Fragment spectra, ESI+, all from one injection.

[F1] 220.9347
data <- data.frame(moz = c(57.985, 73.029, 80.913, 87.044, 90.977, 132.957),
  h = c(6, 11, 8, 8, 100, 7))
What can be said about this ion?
Likely inorganic or metal-containing ion. It comes off at 1.2 min.

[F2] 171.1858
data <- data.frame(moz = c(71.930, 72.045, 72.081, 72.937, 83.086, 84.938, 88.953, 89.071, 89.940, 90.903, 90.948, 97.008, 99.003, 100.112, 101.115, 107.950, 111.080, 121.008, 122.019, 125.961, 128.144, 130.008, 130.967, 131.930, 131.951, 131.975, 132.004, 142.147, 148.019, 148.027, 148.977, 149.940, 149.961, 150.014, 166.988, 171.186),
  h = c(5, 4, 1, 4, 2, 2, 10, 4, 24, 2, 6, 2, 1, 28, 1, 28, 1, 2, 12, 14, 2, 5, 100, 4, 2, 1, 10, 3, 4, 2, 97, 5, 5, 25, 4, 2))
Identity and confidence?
Best ion formula, uncertain: C10H23N2+. The call may need more than this one scan. Much of the strong signal is not assigned to this ion. It comes off at 9.0 min.

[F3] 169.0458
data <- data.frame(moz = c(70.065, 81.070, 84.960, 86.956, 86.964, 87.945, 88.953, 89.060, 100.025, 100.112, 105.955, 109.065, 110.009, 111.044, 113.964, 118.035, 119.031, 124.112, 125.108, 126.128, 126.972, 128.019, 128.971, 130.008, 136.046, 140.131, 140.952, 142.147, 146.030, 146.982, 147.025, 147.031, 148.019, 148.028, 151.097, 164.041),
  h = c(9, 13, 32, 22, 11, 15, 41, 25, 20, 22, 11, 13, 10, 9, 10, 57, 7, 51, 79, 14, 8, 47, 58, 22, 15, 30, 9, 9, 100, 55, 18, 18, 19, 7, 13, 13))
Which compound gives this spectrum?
Fragments with one fitting formula: 89.060 C4H9O2+. Often a marker: 89.060 (polyethylene glycol unit); isomers are possible. It comes off at 9.0 min.

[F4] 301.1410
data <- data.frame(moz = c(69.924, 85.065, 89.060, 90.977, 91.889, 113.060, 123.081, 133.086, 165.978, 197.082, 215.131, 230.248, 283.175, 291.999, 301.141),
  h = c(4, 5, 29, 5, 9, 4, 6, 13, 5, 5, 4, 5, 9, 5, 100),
  ann = c(NA, "C5H9O+", NA, NA, NA, "C6H9O2+", "C8H11O+", NA, NA, NA, NA, NA, NA, NA, "C16H22NaO4+ (precursor)"))
What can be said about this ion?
Best ion formula, uncertain: C16H22NaO4+. It comes off at 6.8 min.

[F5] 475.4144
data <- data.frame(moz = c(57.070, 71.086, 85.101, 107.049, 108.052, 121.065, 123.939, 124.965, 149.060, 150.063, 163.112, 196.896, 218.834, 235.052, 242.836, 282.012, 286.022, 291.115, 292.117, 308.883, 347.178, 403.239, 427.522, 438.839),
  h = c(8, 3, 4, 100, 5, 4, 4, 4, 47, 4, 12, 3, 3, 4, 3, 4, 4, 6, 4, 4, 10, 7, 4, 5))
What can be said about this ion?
Fragments with one fitting formula: 163.112 C11H15O+, 107.049 C7H7O+, 57.070 C4H9+. Formula candidates: C31H55O3+, score 0.46. It comes off at 8.4 min.

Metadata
Instrument: Q Exactive
Study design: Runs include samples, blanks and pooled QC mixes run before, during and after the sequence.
Method: middle of sequence
Run type: blank
Title: Laboratory UC Berkeley Metabolomics
Keywords: metabolomics, LC/MS
Accession: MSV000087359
